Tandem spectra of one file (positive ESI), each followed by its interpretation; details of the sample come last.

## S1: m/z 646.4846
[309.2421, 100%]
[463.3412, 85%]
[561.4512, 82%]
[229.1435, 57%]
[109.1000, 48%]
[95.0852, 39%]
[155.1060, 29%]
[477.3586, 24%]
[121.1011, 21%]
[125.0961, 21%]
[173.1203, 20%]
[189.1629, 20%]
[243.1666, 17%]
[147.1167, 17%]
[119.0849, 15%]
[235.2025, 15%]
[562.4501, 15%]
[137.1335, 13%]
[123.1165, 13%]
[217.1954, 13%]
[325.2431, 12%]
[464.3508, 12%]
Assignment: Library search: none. No confident formula. Low-mass fragments fit 137.1335 C10H17+, 95.0852 C7H11+. RT = 729 s

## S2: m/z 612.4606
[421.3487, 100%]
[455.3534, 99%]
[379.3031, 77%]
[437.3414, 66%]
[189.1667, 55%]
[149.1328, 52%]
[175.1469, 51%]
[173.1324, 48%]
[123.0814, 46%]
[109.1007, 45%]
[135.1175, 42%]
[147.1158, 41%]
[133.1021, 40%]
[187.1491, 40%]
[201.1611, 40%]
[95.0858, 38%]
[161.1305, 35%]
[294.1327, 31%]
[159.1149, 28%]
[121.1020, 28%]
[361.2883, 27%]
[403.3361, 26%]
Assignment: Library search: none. No confident formula. Low-mass fragments fit 123.0814 C8H11O+, 95.0858 C7H11+. RT = 729 s

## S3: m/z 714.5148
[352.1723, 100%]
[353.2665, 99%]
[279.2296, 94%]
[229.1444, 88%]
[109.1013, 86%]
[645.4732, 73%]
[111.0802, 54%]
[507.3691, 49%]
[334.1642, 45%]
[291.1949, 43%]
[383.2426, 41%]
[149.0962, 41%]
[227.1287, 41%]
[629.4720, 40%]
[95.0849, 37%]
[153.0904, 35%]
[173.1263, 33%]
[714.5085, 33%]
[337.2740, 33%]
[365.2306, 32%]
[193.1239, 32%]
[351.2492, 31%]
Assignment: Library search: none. No confident formula. Low-mass fragments fit 109.1013 C8H13+. RT = 731 s

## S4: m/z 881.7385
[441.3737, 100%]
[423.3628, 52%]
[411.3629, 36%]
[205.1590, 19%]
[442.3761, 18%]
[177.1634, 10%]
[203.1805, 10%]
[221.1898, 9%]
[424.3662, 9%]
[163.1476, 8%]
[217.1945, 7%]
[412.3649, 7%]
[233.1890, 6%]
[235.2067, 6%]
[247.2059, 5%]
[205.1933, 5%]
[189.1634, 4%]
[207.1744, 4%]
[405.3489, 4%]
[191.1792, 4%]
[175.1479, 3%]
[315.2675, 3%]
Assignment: Tentative composition C60H97O4+. (p = 0.56). RT = 731 s.
Peak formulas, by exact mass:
m/z 441.3737 C30H49O2+
m/z 423.3628 C30H47O+
m/z 411.3629 C29H47O+
m/z 247.2059 C17H27O+
m/z 235.2067 C16H27O+
m/z 221.1898 C15H25O+
m/z 217.1945 C16H25+
m/z 205.1590 C14H21O+
m/z 203.1805 C15H23+
m/z 177.1634 C13H21+

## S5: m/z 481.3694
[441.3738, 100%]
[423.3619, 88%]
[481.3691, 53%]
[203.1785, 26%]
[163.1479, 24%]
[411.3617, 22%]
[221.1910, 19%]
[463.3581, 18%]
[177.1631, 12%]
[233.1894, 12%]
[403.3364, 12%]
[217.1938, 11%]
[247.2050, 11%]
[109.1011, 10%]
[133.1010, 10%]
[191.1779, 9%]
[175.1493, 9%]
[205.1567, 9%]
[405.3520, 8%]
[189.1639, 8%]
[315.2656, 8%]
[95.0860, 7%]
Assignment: Tentative composition C30H50NaO3+. This ion alone may not settle the call. (p = 0.89). RT = 732 s.
Peak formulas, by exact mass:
m/z 481.3691 C30H50NaO3+ precursor
m/z 463.3581 C30H48NaO2+ loss of H2O
m/z 315.2656 C20H36NaO+
m/z 221.1910 C15H25O+
m/z 205.1567 C12H22NaO+
m/z 189.1639 C14H21+
m/z 109.1011 C8H13+
m/z 95.0860 C7H11+

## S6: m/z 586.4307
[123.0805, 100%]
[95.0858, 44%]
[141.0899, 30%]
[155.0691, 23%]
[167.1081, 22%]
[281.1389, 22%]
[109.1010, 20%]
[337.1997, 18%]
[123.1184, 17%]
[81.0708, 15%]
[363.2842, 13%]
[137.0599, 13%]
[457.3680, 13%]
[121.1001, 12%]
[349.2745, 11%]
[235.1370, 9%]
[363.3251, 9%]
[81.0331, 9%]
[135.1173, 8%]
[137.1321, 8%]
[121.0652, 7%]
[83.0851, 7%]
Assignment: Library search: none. No confident formula. Low-mass fragments fit 109.1010 C8H13+, 95.0858 C7H11+, 83.0851 C6H11+, 81.0708 C6H9+. RT = 732 s

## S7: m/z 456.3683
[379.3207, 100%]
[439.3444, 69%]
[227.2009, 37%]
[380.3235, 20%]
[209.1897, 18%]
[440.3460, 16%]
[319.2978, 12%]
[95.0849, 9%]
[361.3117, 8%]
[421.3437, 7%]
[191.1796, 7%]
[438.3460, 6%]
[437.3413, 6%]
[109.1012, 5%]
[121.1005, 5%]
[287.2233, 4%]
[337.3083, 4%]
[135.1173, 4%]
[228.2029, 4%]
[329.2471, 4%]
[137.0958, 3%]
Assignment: Tentative composition C26H50NO5+. (p = 0.81). RT = 736 s.
Chance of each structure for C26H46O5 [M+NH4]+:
CCCCCCCCCCCCCCCCCC=C1CC(CO)(COC(C)=O)OC1=O: 0.20
not listed: 0.80
Peak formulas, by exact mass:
m/z 439.3444 C26H47O5+ loss of NH3
m/z 379.3207 C24H43O3+ loss of C2H7NO2
m/z 361.3117 C24H41O2+ loss of C2H9NO3
m/z 287.2233 C16H31O4+
m/z 227.2009 C14H27O2+
m/z 209.1897 C14H25O+
m/z 191.1796 C14H23+
m/z 109.1012 C8H13+
m/z 95.0849 C7H11+

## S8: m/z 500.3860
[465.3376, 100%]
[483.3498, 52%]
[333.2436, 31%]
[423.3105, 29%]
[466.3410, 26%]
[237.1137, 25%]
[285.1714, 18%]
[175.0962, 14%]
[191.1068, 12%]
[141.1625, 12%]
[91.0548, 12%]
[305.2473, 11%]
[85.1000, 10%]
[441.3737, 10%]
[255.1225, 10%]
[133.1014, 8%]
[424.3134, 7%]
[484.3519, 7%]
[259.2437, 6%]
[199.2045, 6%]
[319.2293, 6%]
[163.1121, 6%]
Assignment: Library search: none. No confident formula. Low-mass fragments fit 91.0548 C7H7+. RT = 736 s

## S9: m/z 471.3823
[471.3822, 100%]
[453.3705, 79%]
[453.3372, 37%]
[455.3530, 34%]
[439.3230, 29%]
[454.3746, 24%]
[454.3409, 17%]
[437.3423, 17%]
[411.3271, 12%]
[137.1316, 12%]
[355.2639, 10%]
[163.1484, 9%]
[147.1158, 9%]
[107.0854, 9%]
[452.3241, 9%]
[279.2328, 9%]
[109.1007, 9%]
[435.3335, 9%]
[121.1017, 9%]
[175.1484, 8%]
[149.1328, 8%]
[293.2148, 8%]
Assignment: Tentative composition C31H51O3+. RT = 738 s

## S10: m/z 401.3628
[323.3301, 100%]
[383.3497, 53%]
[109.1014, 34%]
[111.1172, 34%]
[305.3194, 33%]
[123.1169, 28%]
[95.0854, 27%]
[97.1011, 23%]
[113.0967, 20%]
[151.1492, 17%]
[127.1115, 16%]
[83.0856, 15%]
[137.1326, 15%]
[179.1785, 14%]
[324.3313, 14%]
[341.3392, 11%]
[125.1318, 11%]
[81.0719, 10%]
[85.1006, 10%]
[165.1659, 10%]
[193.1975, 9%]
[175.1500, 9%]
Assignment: Likely formula C24H48O4 ([M+H]+, ion C24H49O4+). (p = 0.99). RT = 739 s.
Chance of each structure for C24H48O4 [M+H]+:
1,2-dihydroxyethyl docosanoate, CCCCCCCCCCCCCCCCCCCCCC(=O)OC(O)CO: 0.08
2,2-bis(hydroxymethyl)icosyl acetate, CCCCCCCCCCCCCCCCCCC(CO)(CO)COC(C)=O: 0.03
not listed: 0.89
Peak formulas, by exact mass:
m/z 323.3301 C22H43O+ loss of C2H6O3
m/z 305.3194 C22H41+ loss of C2H8O4
m/z 151.1492 C11H19+
m/z 137.1326 C10H17+
m/z 127.1115 C8H15O+
m/z 113.0967 C7H13O+
m/z 111.1172 C8H15+
m/z 109.1014 C8H13+
m/z 97.1011 C7H13+
m/z 95.0854 C7H11+
m/z 85.1006 C6H13+
m/z 83.0856 C6H11+

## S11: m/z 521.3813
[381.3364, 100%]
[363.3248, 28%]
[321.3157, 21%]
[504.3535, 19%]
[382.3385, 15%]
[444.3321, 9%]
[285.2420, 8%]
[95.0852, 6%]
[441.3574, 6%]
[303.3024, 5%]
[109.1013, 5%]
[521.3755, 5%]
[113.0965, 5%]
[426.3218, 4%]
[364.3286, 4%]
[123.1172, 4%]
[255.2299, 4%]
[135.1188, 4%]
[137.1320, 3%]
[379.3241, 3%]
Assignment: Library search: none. No confident formula. Mass differences fit NH3 to 504.3535. Low-mass fragments fit 109.1013 C8H13+, 95.0852 C7H11+. RT = 740 s

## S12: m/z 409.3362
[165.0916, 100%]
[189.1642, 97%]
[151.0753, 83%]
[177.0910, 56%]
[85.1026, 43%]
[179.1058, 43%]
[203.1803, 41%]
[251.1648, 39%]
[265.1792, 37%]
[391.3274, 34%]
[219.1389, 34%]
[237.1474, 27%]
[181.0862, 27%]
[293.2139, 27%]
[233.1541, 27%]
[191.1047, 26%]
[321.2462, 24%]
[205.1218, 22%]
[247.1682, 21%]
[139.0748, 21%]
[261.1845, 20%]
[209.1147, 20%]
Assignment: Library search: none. No confident formula. Mass differences fit H2O to 391.3274. Low-mass fragments fit 85.1026 C6H13+. RT = 740 s

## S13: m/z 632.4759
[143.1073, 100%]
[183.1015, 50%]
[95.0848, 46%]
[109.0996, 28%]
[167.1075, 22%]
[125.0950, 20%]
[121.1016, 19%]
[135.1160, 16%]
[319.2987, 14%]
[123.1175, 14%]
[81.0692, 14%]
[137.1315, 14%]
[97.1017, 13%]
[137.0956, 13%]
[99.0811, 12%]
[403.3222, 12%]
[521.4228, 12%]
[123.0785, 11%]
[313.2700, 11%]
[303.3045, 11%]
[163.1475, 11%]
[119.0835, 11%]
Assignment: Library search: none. No confident formula. Low-mass fragments fit 97.1017 C7H13+. RT = 740 s

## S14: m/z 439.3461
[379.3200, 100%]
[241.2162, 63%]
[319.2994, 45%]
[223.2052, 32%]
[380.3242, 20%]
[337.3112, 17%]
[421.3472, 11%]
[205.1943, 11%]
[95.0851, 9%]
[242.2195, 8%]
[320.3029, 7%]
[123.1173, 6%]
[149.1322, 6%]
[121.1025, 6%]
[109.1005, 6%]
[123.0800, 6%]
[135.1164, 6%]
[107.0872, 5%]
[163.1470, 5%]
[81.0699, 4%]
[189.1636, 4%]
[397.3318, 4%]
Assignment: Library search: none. No confident formula. RT = 743 s

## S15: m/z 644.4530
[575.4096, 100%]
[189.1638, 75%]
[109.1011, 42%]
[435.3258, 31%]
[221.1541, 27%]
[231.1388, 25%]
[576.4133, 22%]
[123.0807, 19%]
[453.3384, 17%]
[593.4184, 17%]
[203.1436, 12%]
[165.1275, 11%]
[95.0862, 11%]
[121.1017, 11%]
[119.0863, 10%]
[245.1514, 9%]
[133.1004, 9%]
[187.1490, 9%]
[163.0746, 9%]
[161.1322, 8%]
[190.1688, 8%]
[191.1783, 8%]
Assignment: Tentative composition C38H62NO7+. (p = 0.54). RT = 747 s.
Peak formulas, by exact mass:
m/z 453.3384 C30H45O3+
m/z 435.3258 C30H43O2+
m/z 231.1388 C15H19O2+
m/z 221.1541 C14H21O2+
m/z 203.1436 C14H19O+
m/z 189.1638 C14H21+
m/z 187.1490 C14H19+
m/z 165.1275 C11H17O+
m/z 123.0807 C8H11O+
m/z 119.0863 C9H11+
m/z 109.1011 C8H13+
m/z 95.0862 C7H11+

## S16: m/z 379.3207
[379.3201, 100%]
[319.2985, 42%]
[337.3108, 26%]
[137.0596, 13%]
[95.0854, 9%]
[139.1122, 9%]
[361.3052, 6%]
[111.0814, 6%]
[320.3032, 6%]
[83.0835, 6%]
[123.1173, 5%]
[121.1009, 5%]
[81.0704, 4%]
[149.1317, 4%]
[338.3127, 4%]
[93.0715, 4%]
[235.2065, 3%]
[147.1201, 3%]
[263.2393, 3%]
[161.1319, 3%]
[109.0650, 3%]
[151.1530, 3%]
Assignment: Tentative composition C24H43O3+. (p = 0.80). RT = 748 s.
Peak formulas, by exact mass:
m/z 379.3201 C24H43O3+ precursor
m/z 337.3108 C22H41O2+ loss of C2H2O
m/z 263.2393 C18H31O+
m/z 235.2065 C16H27O+
m/z 139.1122 C9H15O+
m/z 137.0596 C8H9O2+
m/z 111.0814 C7H11O+
m/z 109.0650 C7H9O+
m/z 95.0854 C7H11+
m/z 81.0704 C6H9+

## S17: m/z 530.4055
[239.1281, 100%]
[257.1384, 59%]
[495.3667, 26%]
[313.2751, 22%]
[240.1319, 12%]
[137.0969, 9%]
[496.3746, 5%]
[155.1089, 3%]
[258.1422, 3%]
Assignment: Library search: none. Formula candidates: C29H56NO7+ (score 0.51, explains 78%). Assuming C29H56NO7+: main product ions: 495.3667 C29H51O6+, 313.2751 C19H37O3+, 257.1384 C13H21O5+, 239.1281 C13H19O4+, 137.0969 C9H13O+. RT = 749 s

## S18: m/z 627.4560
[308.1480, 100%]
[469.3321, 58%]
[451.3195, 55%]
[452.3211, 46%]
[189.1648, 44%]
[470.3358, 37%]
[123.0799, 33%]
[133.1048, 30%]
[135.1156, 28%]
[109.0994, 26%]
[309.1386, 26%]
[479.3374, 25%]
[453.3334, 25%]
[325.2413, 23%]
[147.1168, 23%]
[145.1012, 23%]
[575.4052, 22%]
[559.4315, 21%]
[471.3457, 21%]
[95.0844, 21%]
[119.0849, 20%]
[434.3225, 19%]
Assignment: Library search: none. No confident formula. Low-mass fragments fit 145.1012 C11H13+. RT = 750 s

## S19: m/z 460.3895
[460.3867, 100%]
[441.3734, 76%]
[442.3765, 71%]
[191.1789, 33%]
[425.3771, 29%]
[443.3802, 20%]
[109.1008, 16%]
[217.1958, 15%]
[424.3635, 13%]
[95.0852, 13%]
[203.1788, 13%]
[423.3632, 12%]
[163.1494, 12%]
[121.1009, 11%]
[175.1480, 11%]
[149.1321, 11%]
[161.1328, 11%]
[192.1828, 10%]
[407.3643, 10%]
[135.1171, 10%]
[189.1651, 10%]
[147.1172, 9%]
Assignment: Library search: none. No confident formula. Low-mass fragments fit 95.0852 C7H11+. RT = 752 s

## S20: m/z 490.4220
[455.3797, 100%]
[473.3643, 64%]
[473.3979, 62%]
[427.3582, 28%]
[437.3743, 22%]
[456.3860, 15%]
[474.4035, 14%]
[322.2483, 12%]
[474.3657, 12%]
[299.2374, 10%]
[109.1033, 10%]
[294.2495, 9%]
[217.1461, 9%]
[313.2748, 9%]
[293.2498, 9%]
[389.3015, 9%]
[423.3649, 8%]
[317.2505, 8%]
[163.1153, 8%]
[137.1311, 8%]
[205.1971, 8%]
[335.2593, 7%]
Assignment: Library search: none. No confident formula. Mass differences fit NH3 to 473.3979. RT = 753 s

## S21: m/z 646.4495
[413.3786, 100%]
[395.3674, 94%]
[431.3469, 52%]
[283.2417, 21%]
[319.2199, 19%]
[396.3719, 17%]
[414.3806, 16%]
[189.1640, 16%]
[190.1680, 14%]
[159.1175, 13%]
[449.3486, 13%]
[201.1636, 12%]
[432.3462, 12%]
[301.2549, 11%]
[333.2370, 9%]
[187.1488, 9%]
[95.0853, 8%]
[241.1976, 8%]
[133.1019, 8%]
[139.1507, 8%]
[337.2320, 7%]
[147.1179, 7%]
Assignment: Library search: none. No confident formula. Low-mass fragments fit 95.0853 C7H11+. RT = 754 s

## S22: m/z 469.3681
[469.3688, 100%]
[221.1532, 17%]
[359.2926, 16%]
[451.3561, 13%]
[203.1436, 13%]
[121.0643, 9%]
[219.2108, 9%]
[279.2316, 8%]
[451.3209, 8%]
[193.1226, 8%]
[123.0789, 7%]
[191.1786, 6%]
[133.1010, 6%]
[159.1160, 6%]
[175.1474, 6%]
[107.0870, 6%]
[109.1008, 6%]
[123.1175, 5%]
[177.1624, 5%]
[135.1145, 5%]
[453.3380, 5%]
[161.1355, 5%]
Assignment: Tentative composition C31H49O3+. (p = 0.81). RT = 754 s.
Peak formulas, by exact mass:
m/z 469.3688 C31H49O3+ precursor
m/z 453.3380 C30H45O3+ loss of CH4
m/z 451.3561 C31H47O2+ loss of H2O
m/z 279.2316 C18H31O2+
m/z 221.1532 C14H21O2+
m/z 219.2108 C16H27+
m/z 203.1436 C14H19O+
m/z 193.1226 C12H17O2+
m/z 121.0643 C8H9O+
m/z 109.1008 C8H13+
m/z 107.0870 C8H11+

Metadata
Source given for the study: eudicotyledons
Acquired on: Maxis II q-TOF
Preparation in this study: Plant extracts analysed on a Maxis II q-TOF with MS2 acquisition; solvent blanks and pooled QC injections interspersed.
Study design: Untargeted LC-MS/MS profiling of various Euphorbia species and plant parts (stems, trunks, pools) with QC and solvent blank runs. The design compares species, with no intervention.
Project: Various plant parts
Tags: Euphorbia, LC-MS
